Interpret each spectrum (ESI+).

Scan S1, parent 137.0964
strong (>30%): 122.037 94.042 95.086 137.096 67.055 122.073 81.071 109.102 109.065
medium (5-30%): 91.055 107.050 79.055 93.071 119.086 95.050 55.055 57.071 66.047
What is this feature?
Likely formula C9H12O ([M+H]+, ion C9H13O+). CE 27.5.
Fragment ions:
  55.055 = C4H7+ (C5H6O lost)
  57.071 = C4H9+ (C5H4O lost)
  67.055 = C5H7+ (C4H6O lost)
  79.055 = C6H7+ (C3H6O lost)
  81.071 = C6H9+ (C3H4O lost)
  91.055 = C7H7+ (C2H6O lost)
  93.071 = C7H9+ (C2H4O lost)
  94.042 = C6H6O+•
  95.050 = C6H7O+ (C3H6 lost)
  95.086 = C7H11+ (C2H2O lost)
  107.050 = C7H7O+ (C2H6 lost)
  109.065 = C7H9O+ (C2H4 lost)
  109.102 = C8H13+ (CO lost)
  119.086 = C9H11+ (H2O lost)
  122.073 = C8H10O+•
  137.096 = C9H13O+ (precursor)
Ranked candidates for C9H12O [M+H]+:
  0.40 Mesitol, Cc1cc(C)c(O)c(C)c1
  0.20 2,4,4-trimethylcyclohexa-2,5-dien-1-one, CC1=CC(C)(C)C=CC1=O
  0.06 2,3,6-Trimethylphenol, Cc1ccc(C)c(O)c1C
  0.05 3,4,5-trimethylphenol, Cc1cc(O)cc(C)c1C
  0.04 2,3,5-trimethylphenol, Cc1cc(C)c(C)c(O)c1
  0.25 other

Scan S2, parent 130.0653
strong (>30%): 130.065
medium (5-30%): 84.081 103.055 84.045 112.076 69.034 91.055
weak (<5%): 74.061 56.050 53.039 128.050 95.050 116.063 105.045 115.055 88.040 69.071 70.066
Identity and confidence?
Ion formula probably C9H8N+. This spectrum alone may not be enough to confirm it. CE 27.5.

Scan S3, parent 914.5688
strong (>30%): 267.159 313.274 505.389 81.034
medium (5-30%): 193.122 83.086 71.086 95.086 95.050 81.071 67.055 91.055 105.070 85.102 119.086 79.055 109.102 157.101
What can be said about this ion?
Small ions: 157.101 C12H13+, 119.086 C9H11+, 109.102 C8H13+, 105.070 C8H9+, 95.086 C7H11+, 95.050 C6H7O+, 91.055 C7H7+, 85.102 C6H13+, 83.086 C6H11+, 81.071 C6H9+, 81.034 C5H5O+, 79.055 C6H7+. No confident formula. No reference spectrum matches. CE 27.5.

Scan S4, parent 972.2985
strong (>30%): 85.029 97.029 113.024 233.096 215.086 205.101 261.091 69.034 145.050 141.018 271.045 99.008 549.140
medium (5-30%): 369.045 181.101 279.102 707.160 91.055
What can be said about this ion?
Small ions: 113.024 C5H5O3+, 99.008 C4H3O3+, 97.029 C5H5O2+, 91.055 C7H7+, 85.029 C4H5O2+, 69.034 C4H5O+. No confident formula. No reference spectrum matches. CE 27.5.

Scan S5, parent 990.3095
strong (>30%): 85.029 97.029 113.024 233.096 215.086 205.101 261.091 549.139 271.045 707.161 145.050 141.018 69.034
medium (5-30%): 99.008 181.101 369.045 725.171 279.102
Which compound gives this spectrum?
Ion formula probably C42H56NO26+. CE 27.5.
Fragment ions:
  69.034 = C4H5O+
  85.029 = C4H5O2+
  97.029 = C5H5O2+
  99.008 = C4H3O3+
  113.024 = C5H5O3+
  141.018 = C6H5O4+
  145.050 = C6H9O4+
  181.101 = C14H13+
  205.101 = C16H13+
  215.086 = C17H11+
  233.096 = C17H13O+
  261.091 = C18H13O2+
  271.045 = C11H11O8+
  279.102 = C18H15O3+
  369.045 = C15H13O11+

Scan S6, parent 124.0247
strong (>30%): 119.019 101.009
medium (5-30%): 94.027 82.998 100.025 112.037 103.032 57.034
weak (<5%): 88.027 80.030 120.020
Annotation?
Likely magnesium adduct ion: MgC4H6NO2+. CE 27.5.

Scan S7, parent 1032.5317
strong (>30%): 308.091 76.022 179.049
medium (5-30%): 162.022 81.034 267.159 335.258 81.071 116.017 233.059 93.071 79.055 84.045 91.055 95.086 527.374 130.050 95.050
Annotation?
Small ions: 130.050 C5H8NO3+, 95.086 C7H11+, 95.050 C6H7O+, 93.071 C7H9+, 91.055 C7H7+, 84.045 C4H6NO+, 81.071 C6H9+, 81.034 C5H5O+, 79.055 C6H7+. No confident formula. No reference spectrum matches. CE 27.5.

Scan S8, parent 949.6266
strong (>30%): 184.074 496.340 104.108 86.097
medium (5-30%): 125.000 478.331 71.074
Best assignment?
Small ions: 104.108 C5H14NO+, 86.097 C5H12N+. No confident formula. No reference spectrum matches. CE 27.5.

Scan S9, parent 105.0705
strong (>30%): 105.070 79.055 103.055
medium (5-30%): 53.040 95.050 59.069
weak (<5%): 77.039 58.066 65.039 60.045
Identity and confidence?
Small ions: 103.055 C8H7+, 79.055 C6H7+, 77.039 C6H5+, 65.039 C5H5+. No confident formula. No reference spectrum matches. CE 27.5.

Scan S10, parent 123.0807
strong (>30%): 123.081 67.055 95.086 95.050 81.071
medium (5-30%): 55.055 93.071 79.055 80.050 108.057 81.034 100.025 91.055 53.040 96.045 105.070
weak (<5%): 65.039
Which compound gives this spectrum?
Likely formula C8H10O ([M+H]+, ion C8H11O+). CE 27.5.
Fragment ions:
  53.040 = C4H5+ (C4H6O lost)
  55.055 = C4H7+ (C4H4O lost)
  65.039 = C5H5+ (C3H6O lost)
  67.055 = C5H7+ (C3H4O lost)
  79.055 = C6H7+ (C2H4O lost)
  81.034 = C5H5O+ (C3H6 lost)
  81.071 = C6H9+ (C2H2O lost)
  91.055 = C7H7+ (CH4O lost)
  93.071 = C7H9+ (CH2O lost)
  95.050 = C6H7O+ (C2H4 lost)
  95.086 = C7H11+ (CO lost)
  105.070 = C8H9+ (H2O lost)
  123.081 = C8H11O+ (precursor)

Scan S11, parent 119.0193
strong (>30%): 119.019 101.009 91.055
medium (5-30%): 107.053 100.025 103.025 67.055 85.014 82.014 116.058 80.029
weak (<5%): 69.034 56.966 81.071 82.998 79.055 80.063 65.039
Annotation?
Likely magnesium adduct ion: MgC2H7O4+. CE 27.5.

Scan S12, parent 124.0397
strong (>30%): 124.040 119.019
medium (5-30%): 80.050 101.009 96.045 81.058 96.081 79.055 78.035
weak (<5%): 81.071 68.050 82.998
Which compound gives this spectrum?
Likely nicotinic acid, O=C(O)c1cccnc1 (C6H5NO2, [M+H]+). CE 27.5.

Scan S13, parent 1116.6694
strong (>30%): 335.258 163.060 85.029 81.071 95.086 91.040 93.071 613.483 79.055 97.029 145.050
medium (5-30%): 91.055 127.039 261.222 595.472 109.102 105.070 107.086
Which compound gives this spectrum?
Small ions: 127.039 C6H7O3+, 109.102 C8H13+, 107.086 C8H11+, 105.070 C8H9+, 97.029 C5H5O2+, 95.086 C7H11+, 93.071 C7H9+, 91.055 C7H7+, 91.040 C3H7O3+, 85.029 C4H5O2+, 81.071 C6H9+, 79.055 C6H7+. No confident formula. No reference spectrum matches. CE 27.5.

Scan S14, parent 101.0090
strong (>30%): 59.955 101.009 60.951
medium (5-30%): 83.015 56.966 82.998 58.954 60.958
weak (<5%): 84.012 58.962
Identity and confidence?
Likely inorganic or metal-containing ion. CE 27.5.

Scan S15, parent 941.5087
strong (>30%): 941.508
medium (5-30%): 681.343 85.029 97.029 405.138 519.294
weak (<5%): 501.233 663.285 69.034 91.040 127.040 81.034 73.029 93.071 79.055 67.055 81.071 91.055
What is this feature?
Likely formula C46H78O18 ([M+Na]+, ion C46H78NaO18+). CE 27.5.
Fragment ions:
  67.055 = C5H7+
  69.034 = C4H5O+
  73.029 = C3H5O2+
  79.055 = C6H7+
  81.034 = C5H5O+
  81.071 = C6H9+
  85.029 = C4H5O2+
  91.040 = C3H7O3+
  91.055 = C7H7+
  93.071 = C7H9+
  97.029 = C5H5O2+
  127.040 = C6H7O3+
  405.138 = C15H26NaO11+
  519.294 = C27H44NaO8+
  663.285 = C28H48NaO16+
  941.508 = C46H78NaO18+ (precursor)

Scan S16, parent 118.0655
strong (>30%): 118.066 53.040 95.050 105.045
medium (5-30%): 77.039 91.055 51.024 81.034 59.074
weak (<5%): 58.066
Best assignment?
Ion formula probably C8H8N+. CE 27.5.
Fragment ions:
  51.024 = C4H3+ (C4H5N lost)
  53.040 = C4H5+ (C4H3N lost)
  77.039 = C6H5+ (C2H3N lost)
  91.055 = C7H7+ (HCN lost)
  118.066 = C8H8N+ (precursor)

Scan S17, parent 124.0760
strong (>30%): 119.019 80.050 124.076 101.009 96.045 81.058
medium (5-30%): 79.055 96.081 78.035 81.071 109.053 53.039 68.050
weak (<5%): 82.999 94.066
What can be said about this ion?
Ion formula C7H10NO+; adduct and structure open. CE 27.5.
Fragment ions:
  53.039 = C4H5+ (C3H5NO lost)
  68.050 = C4H6N+ (C3H4O lost)
  78.035 = C5H4N+ (C2H6O lost)
  79.055 = C6H7+ (CH3NO lost)
  80.050 = C5H6N+ (C2H4O lost)
  81.071 = C6H9+ (HNCO lost)
  94.066 = C6H8N+ (CH2O lost)
  96.045 = C5H6NO+ (C2H4 lost)
  96.081 = C6H10N+ (CO lost)
  124.076 = C7H10NO+ (precursor)

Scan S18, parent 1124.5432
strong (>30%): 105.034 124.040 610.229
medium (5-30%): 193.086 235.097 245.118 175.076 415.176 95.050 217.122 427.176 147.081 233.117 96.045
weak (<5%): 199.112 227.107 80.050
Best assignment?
Small ions: 124.040 C6H6NO2+, 96.045 C5H6NO+, 95.050 C6H7O+. No confident formula. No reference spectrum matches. CE 27.5.

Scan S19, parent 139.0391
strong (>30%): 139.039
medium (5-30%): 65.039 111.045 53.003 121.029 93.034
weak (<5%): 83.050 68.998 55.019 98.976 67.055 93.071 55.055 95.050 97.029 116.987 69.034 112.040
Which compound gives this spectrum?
Likely formula C7H6O3 ([M+H]+, ion C7H7O3+). CE 27.5.
Fragment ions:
  53.003 = C3HO+ (C4H6O2 lost)
  55.019 = C3H3O+ (C4H4O2 lost)
  55.055 = C4H7+ (C3O3 lost)
  65.039 = C5H5+ (C2H2O3 lost)
  67.055 = C5H7+ (C2O3 lost)
  68.998 = C3HO2+ (C4H6O lost)
  69.034 = C4H5O+ (C3H2O2 lost)
  83.050 = C5H7O+ (C2O2 lost)
  93.034 = C6H5O+ (CH2O2 lost)
  95.050 = C6H7O+ (CO2 lost)
  97.029 = C5H5O2+ (C2H2O lost)
  111.045 = C6H7O2+ (CO lost)
  121.029 = C7H5O2+ (H2O lost)
  139.039 = C7H7O3+ (precursor)
Ranked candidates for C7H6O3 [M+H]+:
  0.06 3,6-dihydroxycyclohepta-2,4,6-trien-1-one, O=c1cc(O)ccc(O)c1
  0.05 2-ethenyl-3-hydroxypyran-4-one, C=Cc1occc(=O)c1O
  0.04 Cc1occc(=O)c1C=O (in silico)
  0.85 other

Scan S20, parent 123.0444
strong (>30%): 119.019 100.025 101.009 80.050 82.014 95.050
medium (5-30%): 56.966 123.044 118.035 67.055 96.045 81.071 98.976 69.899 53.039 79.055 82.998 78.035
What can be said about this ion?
Ion formula C7H7O2+; adduct and structure open. Some main peaks are unassigned, so the spectrum may be mixed. CE 27.5.

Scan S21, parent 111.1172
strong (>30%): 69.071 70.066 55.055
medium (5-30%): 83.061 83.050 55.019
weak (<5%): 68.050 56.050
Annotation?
Mass differences fit C3H6 to 69.071, C4H8 to 55.055. Small ions: 69.071 C5H9+. No confident formula. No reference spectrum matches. CE 27.5.

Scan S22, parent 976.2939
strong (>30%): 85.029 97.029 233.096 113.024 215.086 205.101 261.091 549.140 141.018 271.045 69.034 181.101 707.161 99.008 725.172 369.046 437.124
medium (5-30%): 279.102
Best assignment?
Small ions: 113.024 C5H5O3+, 99.008 C4H3O3+, 97.029 C5H5O2+, 85.029 C4H5O2+, 69.034 C4H5O+. No confident formula. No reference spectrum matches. CE 27.5.

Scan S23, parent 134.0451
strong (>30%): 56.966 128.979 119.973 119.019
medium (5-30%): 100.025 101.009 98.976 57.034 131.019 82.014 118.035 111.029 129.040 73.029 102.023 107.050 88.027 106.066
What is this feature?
Small ions: 73.029 C3H5O2+. No confident formula. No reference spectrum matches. CE 27.5.

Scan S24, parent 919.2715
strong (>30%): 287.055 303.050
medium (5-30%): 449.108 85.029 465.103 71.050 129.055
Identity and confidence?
Likely formula C39H50O25 ([M+H]+, ion C39H51O25+). Class: Flavonoids. CE 27.5.
Fragment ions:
  71.050 = C4H7O+
  85.029 = C4H5O2+
  129.055 = C6H9O3+
  287.055 = C15H11O6+
  303.050 = C15H11O7+
  449.108 = C21H21O11+
  465.103 = C21H21O12+
Ranked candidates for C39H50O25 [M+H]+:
  0.08 CC1OC(Oc2cc(O)c3c(=O)c(OC4OC(CO)C(O)C(O)C4OC4OC(CO)C(O)C(O)C4OC4OC(CO)C(O)C(O)C4O)c(-c4ccc(O)cc4)oc3c2)C(O)C(O)C1O
  0.04 CC1OC(OCC2OC(Oc3c(-c4ccc(O)cc4)oc4cc(OC5OC(CO)C(O)C(O)C5O)cc(O)c4c3=O)C(O)C(OC3OC(CO)C(O)C(O)C3O)C2O)C(O)C(O)C1O
  0.88 other

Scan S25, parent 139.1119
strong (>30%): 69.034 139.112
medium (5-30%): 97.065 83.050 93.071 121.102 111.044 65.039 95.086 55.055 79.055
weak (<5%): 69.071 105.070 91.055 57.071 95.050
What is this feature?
[M+H]+ of C9H14O; best candidate, uncertain: Isophorone, CC1=CC(=O)CC(C)(C)C1. CE 27.5.
Fragment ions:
  55.055 = C4H7+ (C5H8O lost)
  57.071 = C4H9+ (C5H6O lost)
  65.039 = C5H5+ (C4H10O lost)
  69.034 = C4H5O+ (C5H10 lost)
  69.071 = C5H9+ (C4H6O lost)
  79.055 = C6H7+ (C3H8O lost)
  83.050 = C5H7O+ (C4H8 lost)
  91.055 = C7H7+ (C2H8O lost)
  93.071 = C7H9+ (C2H6O lost)
  95.050 = C6H7O+ (C3H8 lost)
  95.086 = C7H11+ (C2H4O lost)
  97.065 = C6H9O+ (C3H6 lost)
  105.070 = C8H9+ (CH6O lost)
  121.102 = C9H13+ (H2O lost)
  139.112 = C9H15O+ (precursor)
Ranked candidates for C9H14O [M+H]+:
  0.63 Isophorone, CC1=CC(=O)CC(C)(C)C1
  0.08 4-ethyl-3,4-dimethylcyclopent-2-en-1-one, CCC1(C)CC(=O)C=C1C
  0.05 2-ethylidene-4,4-dimethylcyclopentan-1-one, CC=C1CC(C)(C)CC1=O
  0.04 5-ethyl-3-methylcyclohex-2-en-1-one, CCC1CC(=O)C=C(C)C1
  0.04 3,6-dimethylcyclohept-2-en-1-one, CC1=CC(=O)CC(C)CC1
  0.16 other

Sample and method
Source given for the study: Euonymus alatus
MS platform: Q Exactive
Data set: Reference metabolome of Euonymus alatus, several tissues, redundant spectra removed
